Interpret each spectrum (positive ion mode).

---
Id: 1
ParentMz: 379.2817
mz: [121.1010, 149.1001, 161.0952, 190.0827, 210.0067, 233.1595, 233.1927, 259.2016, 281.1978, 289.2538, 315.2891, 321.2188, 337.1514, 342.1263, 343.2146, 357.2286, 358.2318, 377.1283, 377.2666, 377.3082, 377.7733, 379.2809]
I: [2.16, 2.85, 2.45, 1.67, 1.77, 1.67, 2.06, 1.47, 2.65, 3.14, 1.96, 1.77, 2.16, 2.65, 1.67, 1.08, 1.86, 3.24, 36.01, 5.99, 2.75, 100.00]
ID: Ion formula C21H40NaO4+; adduct and structure open. This ion alone may not settle the call. RT = 9.6 min

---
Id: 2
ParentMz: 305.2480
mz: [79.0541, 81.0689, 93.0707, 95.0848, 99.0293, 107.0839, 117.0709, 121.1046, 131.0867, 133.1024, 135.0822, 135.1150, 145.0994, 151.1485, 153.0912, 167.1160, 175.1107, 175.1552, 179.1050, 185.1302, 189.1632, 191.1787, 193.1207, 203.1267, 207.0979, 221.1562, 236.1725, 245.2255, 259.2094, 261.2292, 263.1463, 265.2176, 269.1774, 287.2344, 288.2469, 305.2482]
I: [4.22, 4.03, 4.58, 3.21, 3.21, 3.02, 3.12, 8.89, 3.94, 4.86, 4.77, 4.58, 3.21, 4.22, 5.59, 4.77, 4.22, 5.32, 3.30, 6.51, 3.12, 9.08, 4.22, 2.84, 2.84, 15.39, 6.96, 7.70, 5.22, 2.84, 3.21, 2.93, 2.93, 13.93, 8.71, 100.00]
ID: Ion formula C20H33O2+; adduct and structure open. Confidence 0.99. RT = 9.7 min.
Annotated peaks: 79.0541 C6H7+ | 81.0689 C6H9+ | 93.0707 C7H9+ | 95.0848 C7H11+ | 107.0839 C8H11+ | 117.0709 C9H9+ | 131.0867 C10H11+ | 133.1024 C10H13+ | 145.0994 C11H13+ | 151.1485 C11H19+ | 153.0912 C9H13O2+ | 175.1107 C12H15O+ | 179.1050 C11H15O2+ | 189.1632 C14H21+ | 191.1787 C14H23+ | 193.1207 C12H17O2+ | 245.2255 C18H29+ | 265.2176 C17H29O2+ | 287.2344 C20H31O+ | 305.2482 precursor

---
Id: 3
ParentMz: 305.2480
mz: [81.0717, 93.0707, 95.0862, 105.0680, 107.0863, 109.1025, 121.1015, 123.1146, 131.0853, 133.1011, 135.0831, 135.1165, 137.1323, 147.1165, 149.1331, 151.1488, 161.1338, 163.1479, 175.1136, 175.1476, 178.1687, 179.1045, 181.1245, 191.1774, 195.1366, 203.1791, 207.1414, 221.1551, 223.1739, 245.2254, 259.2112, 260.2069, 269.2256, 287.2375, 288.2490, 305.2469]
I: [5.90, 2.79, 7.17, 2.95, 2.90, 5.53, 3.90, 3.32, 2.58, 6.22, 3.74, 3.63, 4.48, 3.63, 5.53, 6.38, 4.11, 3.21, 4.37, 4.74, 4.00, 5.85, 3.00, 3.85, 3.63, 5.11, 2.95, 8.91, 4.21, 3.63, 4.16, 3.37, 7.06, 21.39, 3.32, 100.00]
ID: Tentatively the lipid FA 20:4 (C20H32O2, [M+H]+). Confidence 0.53. RT = 9.7 min.
Annotated peaks: 93.0707 C7H9+ | 95.0862 C7H11+ | 107.0863 C8H11+ | 109.1025 C8H13+ | 121.1015 C9H13+ | 131.0853 C10H11+ | 133.1011 C10H13+ | 135.1165 C10H15+ | 137.1323 C10H17+ | 147.1165 C11H15+ | 149.1331 C11H17+ | 151.1488 C11H19+ | 161.1338 C12H17+ | 163.1479 C12H19+ | 175.1476 C13H19+ | 191.1774 C14H23+ | 195.1366 C12H19O2+ | 203.1791 C15H23+ | 221.1551 C14H21O2+ | 245.2254 C18H29+ | 269.2256 C20H29+ | 287.2375 C20H31O+ | 305.2469 precursor

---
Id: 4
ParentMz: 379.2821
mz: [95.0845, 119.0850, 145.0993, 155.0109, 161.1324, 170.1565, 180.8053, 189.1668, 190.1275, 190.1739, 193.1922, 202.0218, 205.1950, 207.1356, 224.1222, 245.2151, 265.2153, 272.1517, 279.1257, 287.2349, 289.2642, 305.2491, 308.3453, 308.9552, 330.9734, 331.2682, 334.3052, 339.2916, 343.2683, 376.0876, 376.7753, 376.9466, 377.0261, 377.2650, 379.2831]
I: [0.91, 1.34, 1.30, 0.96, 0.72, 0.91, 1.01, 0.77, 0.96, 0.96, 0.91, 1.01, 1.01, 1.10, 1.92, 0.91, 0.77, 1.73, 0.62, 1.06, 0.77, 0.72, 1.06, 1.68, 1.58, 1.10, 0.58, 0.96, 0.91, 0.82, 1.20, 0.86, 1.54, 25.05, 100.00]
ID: Ion formula C21H40NaO4+; adduct and structure open. This ion alone may not settle the call. RT = 9.7 min

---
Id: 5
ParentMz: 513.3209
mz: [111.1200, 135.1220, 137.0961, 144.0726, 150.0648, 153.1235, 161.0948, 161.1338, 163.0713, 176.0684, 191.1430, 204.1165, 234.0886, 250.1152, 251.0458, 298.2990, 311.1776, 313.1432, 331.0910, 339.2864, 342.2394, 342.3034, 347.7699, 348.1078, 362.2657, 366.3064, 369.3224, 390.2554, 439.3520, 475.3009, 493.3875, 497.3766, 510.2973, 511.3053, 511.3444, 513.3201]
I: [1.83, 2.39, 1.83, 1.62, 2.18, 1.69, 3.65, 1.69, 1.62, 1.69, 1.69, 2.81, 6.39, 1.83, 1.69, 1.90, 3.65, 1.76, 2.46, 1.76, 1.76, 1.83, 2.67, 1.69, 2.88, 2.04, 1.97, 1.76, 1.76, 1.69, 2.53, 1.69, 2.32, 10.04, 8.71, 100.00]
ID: Ion formula probably C29H46NaO6+. This scan alone may not settle the call. RT = 9.7 min

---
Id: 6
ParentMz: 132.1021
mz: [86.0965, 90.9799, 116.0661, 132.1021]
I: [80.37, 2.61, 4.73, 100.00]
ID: Ion C6H14NO2+, likely [M+H]+ of C6H13NO2; structure open. Class: Carboxylic acids and derivatives. Confidence 0.90. RT = 9.7 min.
Annotated peaks: 86.0965 C5H12N+ | 132.1021 precursor
Possible structures for C6H13NO2 [M+H]+ (probability): Isoleucine, CCC(C)C(N)C(=O)O, p=30% | Leucine, CC(C)CC(N)C(=O)O, p=5% | something else, p=65%

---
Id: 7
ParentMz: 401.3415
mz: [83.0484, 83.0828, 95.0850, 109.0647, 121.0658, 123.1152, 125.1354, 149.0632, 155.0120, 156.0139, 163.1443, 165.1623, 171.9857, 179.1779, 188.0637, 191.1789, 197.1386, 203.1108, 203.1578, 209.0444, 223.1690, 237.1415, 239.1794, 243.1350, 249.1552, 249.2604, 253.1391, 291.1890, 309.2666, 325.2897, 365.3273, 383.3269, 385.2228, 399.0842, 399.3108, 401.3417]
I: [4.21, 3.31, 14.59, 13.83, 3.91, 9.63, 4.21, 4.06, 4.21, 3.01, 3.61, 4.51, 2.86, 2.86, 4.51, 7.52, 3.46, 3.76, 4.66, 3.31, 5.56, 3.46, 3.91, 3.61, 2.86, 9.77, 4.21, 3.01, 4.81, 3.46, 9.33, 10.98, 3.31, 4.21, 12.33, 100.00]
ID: Ion formula C27H45O2+; adduct and structure open. RT = 9.7 min

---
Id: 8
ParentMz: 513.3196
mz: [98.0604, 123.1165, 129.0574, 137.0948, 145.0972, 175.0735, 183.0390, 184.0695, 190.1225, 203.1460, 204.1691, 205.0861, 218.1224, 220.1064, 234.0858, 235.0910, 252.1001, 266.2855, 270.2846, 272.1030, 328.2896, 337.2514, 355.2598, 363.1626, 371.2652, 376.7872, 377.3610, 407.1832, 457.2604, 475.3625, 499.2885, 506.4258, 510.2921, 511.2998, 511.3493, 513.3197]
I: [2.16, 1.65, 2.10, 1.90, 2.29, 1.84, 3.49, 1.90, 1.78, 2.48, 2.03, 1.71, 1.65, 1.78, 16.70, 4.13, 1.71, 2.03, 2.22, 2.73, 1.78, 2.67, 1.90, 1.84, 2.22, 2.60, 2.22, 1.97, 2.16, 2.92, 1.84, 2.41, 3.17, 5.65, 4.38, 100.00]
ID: Ion formula probably C29H46NaO6+. This scan alone may not settle the call. RT = 9.7 min

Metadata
Organism: Mus musculus
Acquired on: maXis
Preparation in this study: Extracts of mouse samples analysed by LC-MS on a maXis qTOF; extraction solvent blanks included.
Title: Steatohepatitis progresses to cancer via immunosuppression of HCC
Keywords: HCC, NAFLD, NASH
